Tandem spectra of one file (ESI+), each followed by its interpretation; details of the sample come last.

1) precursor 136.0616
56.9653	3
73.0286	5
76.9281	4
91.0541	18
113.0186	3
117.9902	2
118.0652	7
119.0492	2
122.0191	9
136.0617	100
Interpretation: Best ion formula, uncertain: C5H6N5+. This scan alone may not settle the call. Retention time: 28 s.

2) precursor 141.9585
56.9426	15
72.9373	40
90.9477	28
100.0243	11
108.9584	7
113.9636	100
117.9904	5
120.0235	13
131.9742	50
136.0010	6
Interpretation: Likely inorganic or metal-containing ion. Retention time: 28 s.

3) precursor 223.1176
73.0286	100	C3H5O2+
89.0597	56	C4H9O2+
102.0219	12
133.0856	16	C6H13O3+
155.9746	18
164.9208	11
177.9567	12
181.9781	22
199.9884	25
200.9720	14
Interpretation: [M+H]+ of C9H18O6; a weak lead is 2-[2-[2-(2-hydroxyethoxy)ethoxy]ethoxy]ethyl formate, O=COCCOCCOCCOCCO or something close to it. Retention time: 26 s.
Structure candidates for C9H18O6 [M+H]+, most likely first: 42% 2-[2-[2-(2-hydroxyethoxy)ethoxy]ethoxy]ethyl formate, O=COCCOCCOCCOCCO; 58% not listed

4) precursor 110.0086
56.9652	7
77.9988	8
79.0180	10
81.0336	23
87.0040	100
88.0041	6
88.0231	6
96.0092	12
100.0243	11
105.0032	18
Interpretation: Reads as magnesium adduct ion (MgC3H4NO2+). This scan alone may not settle the call. Retention time: 24 s.

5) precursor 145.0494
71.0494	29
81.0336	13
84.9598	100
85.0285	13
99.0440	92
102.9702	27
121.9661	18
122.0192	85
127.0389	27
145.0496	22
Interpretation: Best ion formula, uncertain: C6H9O4+. Much of the strong signal is not assigned to this ion. Retention time: 26 s.

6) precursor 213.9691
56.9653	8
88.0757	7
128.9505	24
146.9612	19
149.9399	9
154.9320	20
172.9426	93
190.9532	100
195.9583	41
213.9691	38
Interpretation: Likely inorganic or metal-containing ion. Retention time: 26 s.

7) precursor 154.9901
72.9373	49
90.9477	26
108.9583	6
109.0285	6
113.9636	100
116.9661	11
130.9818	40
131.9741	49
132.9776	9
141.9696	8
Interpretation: Likely inorganic or metal-containing ion. Retention time: 27 s.

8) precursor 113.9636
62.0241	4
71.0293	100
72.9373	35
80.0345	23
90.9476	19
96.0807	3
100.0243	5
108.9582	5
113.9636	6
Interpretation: Reads as iron adduct ion (FeC2H4NO+). This scan alone may not settle the call. Retention time: 25 s.

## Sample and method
Source given for the study: environmental samples
Acquired on: Q Exactive
Preparation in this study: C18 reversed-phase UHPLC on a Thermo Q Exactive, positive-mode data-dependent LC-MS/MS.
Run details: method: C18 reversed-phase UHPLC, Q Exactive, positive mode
Study: EMP 500 Metabolomics
